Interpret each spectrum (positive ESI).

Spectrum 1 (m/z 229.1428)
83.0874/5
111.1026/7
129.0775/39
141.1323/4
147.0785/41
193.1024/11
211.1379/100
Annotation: Ion formula probably C12H21O4+. A better scan would help confirm this. Much of the strong signal is not assigned to this ion. Observed at 7.9 min.

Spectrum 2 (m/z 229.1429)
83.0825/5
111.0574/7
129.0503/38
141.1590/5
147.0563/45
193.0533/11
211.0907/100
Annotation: Ion formula probably C12H21O4+. A better scan would help confirm this. Much of the strong signal is not assigned to this ion. Observed at 7.9 min.

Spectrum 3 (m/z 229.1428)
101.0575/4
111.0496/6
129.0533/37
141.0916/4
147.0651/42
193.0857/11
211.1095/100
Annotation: Ion formula probably C12H21O4+. A better scan would help confirm this. Much of the strong signal is not assigned to this ion. Observed at 7.9 min.

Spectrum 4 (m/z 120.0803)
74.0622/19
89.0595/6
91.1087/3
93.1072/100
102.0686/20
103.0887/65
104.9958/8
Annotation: Ion formula probably C8H10N+. A better scan would help confirm this. Much of the strong signal is not assigned to this ion. Observed at 7.9 min.

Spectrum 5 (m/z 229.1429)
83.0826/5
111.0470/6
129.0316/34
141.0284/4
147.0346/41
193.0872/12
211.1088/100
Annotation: Ion formula probably C12H21O4+. A better scan would help confirm this. Much of the strong signal is not assigned to this ion. Observed at 7.9 min.

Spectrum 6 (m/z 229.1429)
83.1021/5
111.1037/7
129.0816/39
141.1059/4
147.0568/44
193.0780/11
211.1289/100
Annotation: Ion formula probably C12H21O4+. A better scan would help confirm this. Observed at 7.9 min.

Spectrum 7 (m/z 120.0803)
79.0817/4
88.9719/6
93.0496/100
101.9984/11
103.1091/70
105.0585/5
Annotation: Ion formula probably C8H10N+. A better scan would help confirm this. Much of the strong signal is not assigned to this ion. Observed at 8.3 min.

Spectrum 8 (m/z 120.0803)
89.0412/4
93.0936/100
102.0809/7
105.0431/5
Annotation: Ion formula probably C8H10N+. A better scan would help confirm this. Much of the strong signal is not assigned to this ion. Observed at 8.3 min.

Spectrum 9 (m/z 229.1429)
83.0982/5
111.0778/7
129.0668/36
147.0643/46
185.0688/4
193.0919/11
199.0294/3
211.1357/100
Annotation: Ion formula probably C12H21O4+. A better scan would help confirm this. Observed at 8.3 min.

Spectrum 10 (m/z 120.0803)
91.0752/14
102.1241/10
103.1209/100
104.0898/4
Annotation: Ion formula probably C8H10N+. A better scan would help confirm this. Much of the strong signal is not assigned to this ion. Observed at 8.0 min.

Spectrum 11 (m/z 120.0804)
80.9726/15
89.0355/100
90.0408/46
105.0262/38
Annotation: Ion formula probably C8H10N+. A better scan would help confirm this. Much of the strong signal is not assigned to this ion. Observed at 8.2 min.

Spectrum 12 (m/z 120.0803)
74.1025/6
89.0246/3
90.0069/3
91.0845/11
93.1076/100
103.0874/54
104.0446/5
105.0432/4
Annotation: Ion formula probably C8H10N+. A better scan would help confirm this. Much of the strong signal is not assigned to this ion. Observed at 8.2 min.

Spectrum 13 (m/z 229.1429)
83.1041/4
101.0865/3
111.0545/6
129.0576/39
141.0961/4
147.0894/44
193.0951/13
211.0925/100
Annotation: Ion formula probably C12H21O4+. A better scan would help confirm this. Much of the strong signal is not assigned to this ion. Observed at 8.2 min.

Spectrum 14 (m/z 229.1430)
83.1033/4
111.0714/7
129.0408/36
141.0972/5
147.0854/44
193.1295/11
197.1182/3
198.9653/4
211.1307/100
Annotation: Ion formula probably C12H21O4+. A better scan would help confirm this. Observed at 8.2 min.

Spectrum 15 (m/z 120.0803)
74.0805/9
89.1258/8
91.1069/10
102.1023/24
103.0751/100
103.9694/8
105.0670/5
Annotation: Ion formula probably C8H10N+. A better scan would help confirm this. Much of the strong signal is not assigned to this ion. Observed at 8.2 min.

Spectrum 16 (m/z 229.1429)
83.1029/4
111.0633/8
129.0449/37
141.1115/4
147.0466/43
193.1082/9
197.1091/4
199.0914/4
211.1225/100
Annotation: Ion formula probably C12H21O4+. A better scan would help confirm this. Much of the strong signal is not assigned to this ion. Observed at 8.3 min.

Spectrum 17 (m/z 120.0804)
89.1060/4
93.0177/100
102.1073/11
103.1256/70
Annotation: Ion formula probably C8H10N+. A better scan would help confirm this. Much of the strong signal is not assigned to this ion. Observed at 8.3 min.

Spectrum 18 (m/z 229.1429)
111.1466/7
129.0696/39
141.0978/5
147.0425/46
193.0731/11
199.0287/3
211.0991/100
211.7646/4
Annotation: Ion formula probably C12H21O4+. A better scan would help confirm this. Much of the strong signal is not assigned to this ion. Observed at 8.3 min.

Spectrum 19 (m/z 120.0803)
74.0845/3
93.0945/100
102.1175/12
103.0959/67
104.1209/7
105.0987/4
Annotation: Ion formula probably C8H10N+. A better scan would help confirm this. Much of the strong signal is not assigned to this ion. Observed at 7.9 min.

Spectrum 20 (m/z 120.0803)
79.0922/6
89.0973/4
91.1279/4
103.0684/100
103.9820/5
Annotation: Ion formula probably C8H10N+. A better scan would help confirm this. Much of the strong signal is not assigned to this ion. Observed at 8.2 min.

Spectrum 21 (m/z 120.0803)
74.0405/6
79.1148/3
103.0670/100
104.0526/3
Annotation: Ion formula probably C8H10N+. A better scan would help confirm this. Much of the strong signal is not assigned to this ion. Observed at 8.1 min.

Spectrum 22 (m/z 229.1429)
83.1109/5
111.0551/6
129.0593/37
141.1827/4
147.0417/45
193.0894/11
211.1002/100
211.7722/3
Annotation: Ion formula probably C12H21O4+. A better scan would help confirm this. Much of the strong signal is not assigned to this ion. Observed at 8.2 min.

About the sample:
Organism or sample type: Homo sapiens
MS platform: LTQ Orbitrap Velos (Thermo Scientific)
Material: maternal plasma
Data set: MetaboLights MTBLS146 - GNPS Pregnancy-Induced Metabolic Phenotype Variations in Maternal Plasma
Tags: Homo sapiens
